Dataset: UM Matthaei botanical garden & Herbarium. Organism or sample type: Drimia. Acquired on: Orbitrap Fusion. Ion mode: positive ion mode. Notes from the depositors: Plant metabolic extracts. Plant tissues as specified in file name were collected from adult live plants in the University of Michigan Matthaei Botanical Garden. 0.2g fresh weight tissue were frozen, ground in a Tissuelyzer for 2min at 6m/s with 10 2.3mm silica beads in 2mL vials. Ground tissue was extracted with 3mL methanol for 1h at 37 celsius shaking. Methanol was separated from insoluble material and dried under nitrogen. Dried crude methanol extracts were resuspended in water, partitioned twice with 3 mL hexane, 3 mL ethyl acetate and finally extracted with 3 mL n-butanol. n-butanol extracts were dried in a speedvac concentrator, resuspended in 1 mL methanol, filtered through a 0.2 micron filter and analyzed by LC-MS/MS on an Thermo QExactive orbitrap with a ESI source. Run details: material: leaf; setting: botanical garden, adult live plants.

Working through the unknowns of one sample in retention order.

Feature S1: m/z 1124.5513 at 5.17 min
85.0290 [13] [C4H5O2+]
97.0287 [10] [C5H5O2+]
115.0395 [15] [C5H7O3+]
133.0496 [20] [C5H9O4+]
145.0493 [18] [C6H9O4+]
171.0652 [21] [C8H11O4+]
198.8541 [6]
241.1954 [10] [C18H25+]
265.0923 [10] [C10H17O8+]
293.2263 [14] [C22H29+]
295.1034 [10] [C11H19O9+]
311.2361 [10] [C22H31O+]
425.2691 [8] [C27H37O4+]
447.2918 [11]
453.3007 [21] [C29H41O4+]
465.3005 [100] [C30H41O4+]
483.3107 [88] [C30H43O5+]
501.3220 [37] [C30H45O6+]
-> Ion formula probably C52H86NO25+. This ion alone may not settle the call.

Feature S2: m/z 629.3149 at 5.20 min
96.0742 [4]
111.8757 [5]
161.0706 [5]
194.8934 [4]
210.1388 [4]
289.0534 [10] [C9H14NaO9+]
311.1024 [6]
336.3778 [8]
336.4155 [10]
355.0945 [11]
363.2513 [9] [C20H36NaO4+]
381.2644 [6] [C22H37O5+]
543.3148 [7] [C26H48NaO10+ (loss of C3H2O3)]
554.8258 [5]
567.3159 [15] [C28H48NaO10+ (loss of CH2O3)]
585.3239 [64] [C28H50NaO11+ (loss of CO2)]
611.3043 [53] [C29H48NaO12+ (loss of H2O)]
629.3145 [100] [precursor]
-> Ion formula probably C29H50NaO13+. A better scan would help confirm this.

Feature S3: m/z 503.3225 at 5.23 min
81.0707 [42] [C6H9+]
85.0656 [49] [C5H9O+]
95.0860 [79] [C7H11+]
107.0859 [40] [C8H11+]
107.1078 [33]
109.1014 [59] [C8H13+]
116.8396 [26]
121.1015 [33] [C9H13+]
123.1170 [27] [C9H15+]
124.8960 [23]
139.1113 [26] [C9H15O+]
161.1332 [38] [C12H17+]
271.3037 [25]
287.2364 [36]
304.8731 [30]
305.2465 [94] [C20H33O2+]
323.2581 [100] [C20H35O3+]
503.3163 [48] [precursor]
-> Ion formula probably C26H47O9+.

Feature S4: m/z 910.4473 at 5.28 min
95.0860 [13] [C7H11+]
109.1015 [13] [C8H13+]
111.0808 [15] [C7H11O+]
121.1016 [9] [C9H13+]
135.1169 [11] [C10H15+]
161.1324 [11] [C12H17+]
187.1481 [11] [C14H19+]
189.1642 [15] [C14H21+]
201.1635 [17] [C15H21+]
203.1805 [12] [C15H23+]
215.1791 [10] [C16H23+]
219.1379 [9] [C14H19O2+]
323.2741 [14] [C24H35+]
341.2834 [36] [C24H37O+]
395.2958 [16] [C27H39O2+]
435.3256 [69] [C30H43O2+]
453.3365 [100] [C30H45O3+]
471.3468 [16] [C30H47O4+]
-> Likely formula C42H68O18S ([M+NH4]+, ion C42H72NO18S+).

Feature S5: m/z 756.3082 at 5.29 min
69.0341 [21] [C4H5O+]
85.0289 [27] [C4H5O2+]
87.0445 [33] [C4H7O2+]
97.0288 [43] [C5H5O2+]
107.0499 [5] [C7H7O+]
115.0392 [100] [C5H7O3+]
127.0390 [15] [C6H7O3+]
131.0493 [5] [C9H7O+]
133.0496 [90] [C5H9O4+]
137.0597 [8] [C8H9O2+]
145.0498 [24] [C6H9O4+]
150.0763 [5] [C5H12NO4+]
159.0807 [22] [C11H11O+]
163.0607 [8] [C6H11O5+]
176.9509 [4]
214.8073 [5]
259.0789 [6]
295.1023 [4] [C11H19O9+]
-> Likely formula C35H46O17 ([M+NH4]+, ion C35H50NO17+). A better scan would help confirm this.

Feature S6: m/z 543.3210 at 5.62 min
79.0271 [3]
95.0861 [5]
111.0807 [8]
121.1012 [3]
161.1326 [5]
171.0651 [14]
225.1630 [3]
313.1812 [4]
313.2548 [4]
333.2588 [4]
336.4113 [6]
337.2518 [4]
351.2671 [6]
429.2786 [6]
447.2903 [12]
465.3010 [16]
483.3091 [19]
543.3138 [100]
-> By mass alone: 161.1326 C12H17+, 121.1012 C9H13+, 111.0807 C7H11O+, 95.0861 C7H11+.

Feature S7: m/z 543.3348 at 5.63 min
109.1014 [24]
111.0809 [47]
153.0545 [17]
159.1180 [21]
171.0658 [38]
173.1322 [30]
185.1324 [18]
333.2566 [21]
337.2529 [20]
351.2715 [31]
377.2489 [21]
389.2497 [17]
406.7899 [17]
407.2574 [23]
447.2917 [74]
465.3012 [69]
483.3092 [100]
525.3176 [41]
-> By mass alone: 173.1322 C13H17+, 111.0809 C7H11O+, 109.1014 C8H13+.

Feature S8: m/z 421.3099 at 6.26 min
57.0342 [6] [C3H5O+]
95.0860 [7] [C7H11+]
111.0807 [6] [C7H11O+]
121.1011 [6] [C9H13+]
145.1015 [6] [C11H13+]
147.1167 [6] [C11H15+]
159.1169 [6] [C12H15+]
173.1328 [6] [C13H17+]
189.1266 [6] [C13H17O+]
201.1274 [9] [C14H17O+]
201.1638 [6] [C15H21+]
203.1428 [7] [C14H19O+]
251.1795 [9] [C19H23+]
253.1948 [10] [C19H25+]
333.2579 [7] [C25H33+ (loss of C4H8O2)]
363.2661 [12]
403.2994 [22] [C29H39O+ (loss of H2O)]
421.3099 [100] [precursor]
-> Ion formula probably C29H41O2+.
Structure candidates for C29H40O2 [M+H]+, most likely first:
CC(C)c1ccc(C=C2CC3C4CCC5CC(O)CCC5(C)C4CCC3(C)C2=O)cc1, p=0.14
something else, p=0.86
